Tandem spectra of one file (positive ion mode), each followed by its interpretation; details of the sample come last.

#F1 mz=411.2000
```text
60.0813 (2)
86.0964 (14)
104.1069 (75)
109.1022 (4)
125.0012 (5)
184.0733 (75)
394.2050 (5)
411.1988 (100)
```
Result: Low-mass fragments fit 109.1022 C8H13+, 104.1069 C5H14NO+, 86.0964 C5H12N+. Eluted at 2.2 min.

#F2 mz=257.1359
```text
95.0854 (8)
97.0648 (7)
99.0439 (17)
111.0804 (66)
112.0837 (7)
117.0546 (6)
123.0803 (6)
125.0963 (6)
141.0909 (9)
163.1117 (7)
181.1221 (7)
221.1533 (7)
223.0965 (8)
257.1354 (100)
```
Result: Ion C11H22NaO5+, likely [M+Na]+ of C11H22O5; structure open. Another ion of the same compound would help confirm this. Eluted at 2.2 min.
Fragment ions: 95.0854 C7H11+; 97.0648 C6H9O+; 99.0439 C5H7O2+; 111.0804 C7H11O+; 117.0546 C5H9O3+; 141.0909 C8H13O2+; 163.1117 C11H15O+ (loss of H7NaO4); 181.1221 C11H17O2+ (loss of H5NaO3); 257.1354 precursor

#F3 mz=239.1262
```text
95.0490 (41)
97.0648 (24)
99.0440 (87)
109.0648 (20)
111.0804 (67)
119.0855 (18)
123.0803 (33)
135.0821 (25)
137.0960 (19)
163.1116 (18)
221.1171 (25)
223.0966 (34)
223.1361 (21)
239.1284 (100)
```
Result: Tentative formulas, best first: C13H19O4+ (score 0.68, explains 82%). Top candidate: [M+H]+ of C13H18O4. Assuming C13H19O4+: peaks explained: 223.0966 C12H15O4+, 221.1171 C13H17O3+, 163.1116 C11H15O+, 137.0960 C9H13O+, 119.0855 C9H11+, 111.0804 C7H11O+, 109.0648 C7H9O+, 99.0440 C5H7O2+, 97.0648 C6H9O+, 95.0490 C6H7O+. Eluted at 2.2 min.

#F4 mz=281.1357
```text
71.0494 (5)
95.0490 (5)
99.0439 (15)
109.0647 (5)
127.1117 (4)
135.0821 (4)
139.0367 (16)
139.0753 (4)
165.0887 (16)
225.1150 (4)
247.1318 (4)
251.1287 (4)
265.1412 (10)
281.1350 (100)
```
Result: Ion C13H22NaO5+, likely [M+Na]+ of C13H22O5; structure open. Eluted at 2.3 min.
Fragment ions: 71.0494 C4H7O+; 95.0490 C6H7O+; 99.0439 C5H7O2+; 109.0647 C7H9O+; 127.1117 C8H15O+; 139.0367 C5H8NaO3+; 139.0753 C8H11O2+; 165.0887 C8H14NaO2+; 281.1350 precursor

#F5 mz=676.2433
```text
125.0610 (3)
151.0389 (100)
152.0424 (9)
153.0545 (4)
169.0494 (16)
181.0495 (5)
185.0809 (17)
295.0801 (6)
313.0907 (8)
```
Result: Ion C29H42NO17+, likely [M+NH4]+ of C29H38O17; structure open. Class: Tannins. Eluted at 2.3 min.
Fragment ions: 151.0389 C8H7O3+; 153.0545 C8H9O3+; 169.0494 C8H9O4+; 181.0495 C9H9O4+; 185.0809 C9H13O4+; 295.0801 C14H15O7+; 313.0907 C14H17O8+

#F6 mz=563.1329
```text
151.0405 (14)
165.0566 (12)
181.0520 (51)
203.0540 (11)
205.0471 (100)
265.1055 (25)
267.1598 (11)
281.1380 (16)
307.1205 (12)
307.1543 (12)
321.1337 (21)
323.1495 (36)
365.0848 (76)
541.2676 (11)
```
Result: Ion C24H28NaO14+, likely [M+Na]+ of C24H28O14; structure open. A better scan would help confirm this. Eluted at 2.3 min.
Structure candidates for C24H28O14 [M+Na]+, most likely first: COc1cc(C(=O)OCC2OC(Oc3c(OC)cc(C(=O)O)cc3OC)C(O)C(O)C2O)cc(OC)c1O (32%); COc1cc(C(=O)OCC2OC(OC(=O)c3cc(OC)c(O)c(OC)c3)C(O)C(O)C2O)cc(OC)c1O (16%); none of these (52%)
Fragment ions: 203.0540 C8H11O6+; 205.0471 C9H10NaO4+; 267.1598 C15H23O4+; 281.1380 C15H21O5+; 307.1543 C17H23O5+; 321.1337 C17H21O6+; 323.1495 C17H23O6+

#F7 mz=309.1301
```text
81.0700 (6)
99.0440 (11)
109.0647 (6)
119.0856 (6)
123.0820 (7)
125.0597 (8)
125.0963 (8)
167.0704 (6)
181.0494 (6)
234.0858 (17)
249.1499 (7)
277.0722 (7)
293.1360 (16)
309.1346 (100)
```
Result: Low-mass fragments fit 119.0856 C9H11+, 81.0700 C6H9+. Eluted at 2.2 min.

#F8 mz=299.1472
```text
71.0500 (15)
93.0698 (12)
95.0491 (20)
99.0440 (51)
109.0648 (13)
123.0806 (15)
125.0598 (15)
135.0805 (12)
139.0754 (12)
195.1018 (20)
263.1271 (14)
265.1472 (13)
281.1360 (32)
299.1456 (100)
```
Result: Neutral losses: H2O to 281.1360, 2 H2O to 263.1271. Tentative formulas, best first: C15H23O6+ (score 0.71, explains 80%). Top candidate: [M+H]+ of C15H22O6. Assuming C15H23O6+: peaks explained: 263.1271 C15H19O4+, 195.1018 C11H15O3+, 139.0754 C8H11O2+, 135.0805 C9H11O+, 125.0598 C7H9O2+, 109.0648 C7H9O+, 99.0440 C5H7O2+, 95.0491 C6H7O+, 93.0698 C7H9+, 71.0500 C4H7O+. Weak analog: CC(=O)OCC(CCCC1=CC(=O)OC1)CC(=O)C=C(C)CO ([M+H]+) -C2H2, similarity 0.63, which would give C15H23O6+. Eluted at 2.2 min.

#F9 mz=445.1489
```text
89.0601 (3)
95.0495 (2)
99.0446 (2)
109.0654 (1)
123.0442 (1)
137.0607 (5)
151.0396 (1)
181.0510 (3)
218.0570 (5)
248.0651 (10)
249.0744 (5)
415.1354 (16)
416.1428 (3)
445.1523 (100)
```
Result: Low-mass fragments fit 137.0607 C8H9O2+, 109.0654 C7H9O+, 99.0446 C5H7O2+, 95.0495 C6H7O+, 89.0601 C4H9O2+. Eluted at 2.3 min.

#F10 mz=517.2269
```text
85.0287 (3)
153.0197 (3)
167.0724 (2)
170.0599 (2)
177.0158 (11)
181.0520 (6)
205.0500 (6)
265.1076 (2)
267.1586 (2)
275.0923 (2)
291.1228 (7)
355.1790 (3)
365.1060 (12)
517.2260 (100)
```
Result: Low-mass fragments fit 85.0287 C4H5O2+. Eluted at 2.3 min.

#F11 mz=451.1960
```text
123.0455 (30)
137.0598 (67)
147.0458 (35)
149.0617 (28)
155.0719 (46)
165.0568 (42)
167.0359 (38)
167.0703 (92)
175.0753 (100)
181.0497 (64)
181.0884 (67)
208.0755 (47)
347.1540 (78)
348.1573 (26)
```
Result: Tentative composition C23H31O9+. A better scan would help confirm this. Eluted at 2.1 min.

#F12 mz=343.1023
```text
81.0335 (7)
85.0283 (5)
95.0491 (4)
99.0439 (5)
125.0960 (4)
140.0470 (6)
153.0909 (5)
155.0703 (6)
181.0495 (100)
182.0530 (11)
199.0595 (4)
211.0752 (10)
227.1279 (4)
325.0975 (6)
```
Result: [M+H-H2O]+ of C15H20O10; a weak lead is COc1cc(C(=O)OCC2OC(O)C(O)C(O)C2O)cc(OC)c1O or something close to it. Eluted at 2.2 min.
Structure candidates for C15H20O10 [M+H-H2O]+, most likely first: COc1cc(C(=O)OCC2OC(O)C(O)C(O)C2O)cc(OC)c1O (23%); Benzoic acid + 1O, 2MeO, O-Hex, COc1cc(C(=O)OC2OC(CO)C(O)C(O)C2O)cc(OC)c1O (6%); none of these (71%)
Fragment ions: 81.0335 C5H5O+; 85.0283 C4H5O2+; 99.0439 C5H7O2+; 153.0909 C9H13O2+; 155.0703 C8H11O3+; 181.0495 C9H9O4+; 211.0752 C14H11O2+

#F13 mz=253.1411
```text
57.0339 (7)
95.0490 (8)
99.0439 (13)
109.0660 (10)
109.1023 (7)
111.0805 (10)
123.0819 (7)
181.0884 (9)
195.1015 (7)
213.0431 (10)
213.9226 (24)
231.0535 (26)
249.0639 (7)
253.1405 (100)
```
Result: Tentative composition C12H22NaO4+. This spectrum alone may not be enough to confirm it. Eluted at 2.1 min.

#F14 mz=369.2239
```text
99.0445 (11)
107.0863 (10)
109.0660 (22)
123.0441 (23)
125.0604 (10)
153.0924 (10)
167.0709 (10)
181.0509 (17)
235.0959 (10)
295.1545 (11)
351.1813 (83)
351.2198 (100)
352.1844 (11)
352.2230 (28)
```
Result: Low-mass fragments fit 125.0604 C7H9O2+, 107.0863 C8H11+, 99.0445 C5H7O2+. Eluted at 2.1 min.

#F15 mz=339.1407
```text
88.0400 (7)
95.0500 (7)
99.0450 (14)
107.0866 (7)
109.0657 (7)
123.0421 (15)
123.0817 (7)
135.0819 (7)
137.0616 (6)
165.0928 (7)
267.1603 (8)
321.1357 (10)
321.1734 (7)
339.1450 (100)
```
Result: Low-mass fragments fit 109.0657 C7H9O+, 99.0450 C5H7O2+, 95.0500 C6H7O+, 88.0400 C3H6NO2+. Eluted at 2.2 min.

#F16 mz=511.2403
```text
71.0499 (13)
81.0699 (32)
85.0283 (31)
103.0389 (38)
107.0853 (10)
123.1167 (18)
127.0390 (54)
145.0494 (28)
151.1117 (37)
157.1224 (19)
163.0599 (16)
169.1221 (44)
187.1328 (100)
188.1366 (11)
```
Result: Tentative composition C22H39O13+. Eluted at 2.1 min.
Fragment ions: 71.0499 C4H7O+; 81.0699 C6H9+; 85.0283 C4H5O2+; 103.0389 C4H7O3+; 107.0853 C8H11+; 123.1167 C9H15+; 127.0390 C6H7O3+; 145.0494 C6H9O4+; 151.1117 C10H15O+; 157.1224 C9H17O2+; 163.0599 C6H11O5+; 169.1221 C10H17O2+; 187.1328 C10H19O3+

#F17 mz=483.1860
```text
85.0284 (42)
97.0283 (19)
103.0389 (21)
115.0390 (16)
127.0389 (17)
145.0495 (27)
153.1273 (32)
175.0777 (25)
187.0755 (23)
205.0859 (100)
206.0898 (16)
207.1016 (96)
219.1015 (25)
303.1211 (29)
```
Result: Neutral losses: C6H12O6 to 303.1211. Low-mass fragments fit 115.0390 C5H7O3+, 103.0389 C4H7O3+, 85.0284 C4H5O2+. Eluted at 2.3 min.

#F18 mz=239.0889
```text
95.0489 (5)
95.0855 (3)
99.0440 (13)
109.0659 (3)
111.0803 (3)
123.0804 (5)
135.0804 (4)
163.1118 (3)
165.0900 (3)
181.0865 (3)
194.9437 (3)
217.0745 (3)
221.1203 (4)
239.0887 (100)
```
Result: Ion C10H16NaO5+, likely [M+Na]+ of C10H16O5; structure open. Eluted at 2.2 min.
Fragment ions: 95.0489 C6H7O+; 95.0855 C7H11+; 99.0440 C5H7O2+; 111.0803 C7H11O+; 135.0804 C9H11O+; 165.0900 C10H13O2+ (loss of H3NaO3); 181.0865 C10H13O3+ (loss of H3NaO2); 239.0887 precursor

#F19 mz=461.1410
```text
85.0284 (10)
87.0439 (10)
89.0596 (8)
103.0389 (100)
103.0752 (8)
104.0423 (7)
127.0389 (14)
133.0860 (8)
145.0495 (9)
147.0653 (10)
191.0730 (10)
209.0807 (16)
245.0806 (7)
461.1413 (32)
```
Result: Low-mass fragments fit 103.0389 C4H7O3+, 89.0596 C4H9O2+, 87.0439 C4H7O2+, 85.0284 C4H5O2+. Tentative formulas, best first: C18H25N2O12+ (score 0.12, explains 93%). Eluted at 2.1 min.

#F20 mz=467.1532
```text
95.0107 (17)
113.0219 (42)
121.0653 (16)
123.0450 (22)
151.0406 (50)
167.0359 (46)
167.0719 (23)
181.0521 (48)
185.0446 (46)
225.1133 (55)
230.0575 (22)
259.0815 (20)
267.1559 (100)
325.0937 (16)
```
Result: Low-mass fragments fit 123.0450 C7H7O2+, 121.0653 C8H9O+. Eluted at 2.2 min.

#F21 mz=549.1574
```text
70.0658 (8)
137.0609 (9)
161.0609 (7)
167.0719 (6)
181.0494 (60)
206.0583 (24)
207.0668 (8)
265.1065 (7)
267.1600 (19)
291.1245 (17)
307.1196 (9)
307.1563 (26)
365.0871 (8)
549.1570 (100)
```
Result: Low-mass fragments fit 70.0658 C4H8N+. Eluted at 2.3 min.

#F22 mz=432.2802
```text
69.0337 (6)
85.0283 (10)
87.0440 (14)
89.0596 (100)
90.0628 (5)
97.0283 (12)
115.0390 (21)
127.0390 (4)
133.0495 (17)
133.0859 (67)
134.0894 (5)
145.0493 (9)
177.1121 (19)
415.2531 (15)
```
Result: [M+NH4]+ of C18H38O10, probably Nonaethylene glycol, OCCOCCOCCOCCOCCOCCOCCOCCOCCO. Class: Organooxygen compounds. Eluted at 2.1 min.
Structure candidates for C18H38O10 [M+NH4]+, most likely first: Nonaethylene glycol, OCCOCCOCCOCCOCCOCCOCCOCCOCCO (84%); none of these (16%)
Fragment ions: 69.0337 C4H5O+; 85.0283 C4H5O2+; 87.0440 C4H7O2+; 89.0596 C4H9O2+ from *CCOCCO; 97.0283 C5H5O2+; 115.0390 C5H7O3+; 133.0495 C5H9O4+; 133.0859 C6H13O3+ from *CCOCCOCCO; 145.0493 C6H9O4+; 177.1121 C8H17O4+ from *CCOCCOCCOCCO; 415.2531 C18H39O10+ (loss of NH3)

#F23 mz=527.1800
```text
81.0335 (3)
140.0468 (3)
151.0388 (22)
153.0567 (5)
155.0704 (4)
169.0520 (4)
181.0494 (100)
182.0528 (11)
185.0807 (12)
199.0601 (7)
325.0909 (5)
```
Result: Ion C24H31O13+, likely [M+H]+ of C24H30O13; structure open. A better scan would help confirm this. Eluted at 2.3 min.
Fragment ions: 151.0388 C8H7O3+; 181.0494 C9H9O4+; 185.0807 C9H13O4+; 199.0601 C9H11O5+; 325.0909 C15H17O8+

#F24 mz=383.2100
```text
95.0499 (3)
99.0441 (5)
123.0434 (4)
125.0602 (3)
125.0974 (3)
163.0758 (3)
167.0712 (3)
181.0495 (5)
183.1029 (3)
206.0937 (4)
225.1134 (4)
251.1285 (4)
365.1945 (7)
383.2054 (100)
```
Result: Low-mass fragments fit 125.0602 C7H9O2+, 95.0499 C6H7O+. Eluted at 2.3 min.

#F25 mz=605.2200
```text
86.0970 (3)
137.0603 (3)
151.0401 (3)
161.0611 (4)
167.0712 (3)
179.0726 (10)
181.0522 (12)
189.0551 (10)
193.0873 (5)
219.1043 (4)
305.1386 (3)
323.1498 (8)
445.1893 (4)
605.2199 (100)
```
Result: Low-mass fragments fit 86.0970 C5H12N+. Eluted at 2.3 min.

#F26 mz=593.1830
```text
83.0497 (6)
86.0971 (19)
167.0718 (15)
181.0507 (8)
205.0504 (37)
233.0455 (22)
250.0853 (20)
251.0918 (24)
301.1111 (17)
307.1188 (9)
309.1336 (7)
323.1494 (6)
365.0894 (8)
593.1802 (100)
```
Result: Low-mass fragments fit 86.0971 C5H12N+, 83.0497 C5H7O+. Eluted at 2.1 min.

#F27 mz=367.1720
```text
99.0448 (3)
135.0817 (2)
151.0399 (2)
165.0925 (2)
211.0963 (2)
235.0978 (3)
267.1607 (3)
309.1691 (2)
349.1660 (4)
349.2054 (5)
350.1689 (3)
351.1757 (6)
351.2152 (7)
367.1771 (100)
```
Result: Low-mass fragments fit 99.0448 C5H7O2+. Eluted at 2.2 min.

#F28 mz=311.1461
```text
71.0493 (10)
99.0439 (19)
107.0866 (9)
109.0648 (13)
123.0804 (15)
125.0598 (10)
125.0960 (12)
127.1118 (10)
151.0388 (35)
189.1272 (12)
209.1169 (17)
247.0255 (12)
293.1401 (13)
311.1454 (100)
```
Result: Ion C14H24NaO6+, likely [M+Na]+ of C14H24O6; structure open. A better scan would help confirm this. Eluted at 2.1 min.
Fragment ions: 71.0493 C4H7O+; 99.0439 C5H7O2+; 107.0866 C8H11+; 109.0648 C7H9O+; 125.0598 C7H9O2+; 127.1118 C8H15O+; 151.0388 C8H7O3+; 189.1272 C13H17O+; 209.1169 C12H17O3+; 311.1454 precursor

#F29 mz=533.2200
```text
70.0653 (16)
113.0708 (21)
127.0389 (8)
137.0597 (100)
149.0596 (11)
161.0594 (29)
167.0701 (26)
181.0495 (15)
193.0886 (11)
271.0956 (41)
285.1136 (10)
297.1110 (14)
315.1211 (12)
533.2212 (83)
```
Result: Low-mass fragments fit 113.0708 C5H9N2O+, 70.0653 C4H8N+. Eluted at 2.1 min.

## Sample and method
Organism: Homo sapiens
Instrument: Q Exactive
Preparation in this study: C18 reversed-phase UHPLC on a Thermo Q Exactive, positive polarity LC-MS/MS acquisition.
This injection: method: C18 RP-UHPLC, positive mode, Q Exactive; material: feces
Data set: ONR HumanStudy
Tags: Sleep
Repository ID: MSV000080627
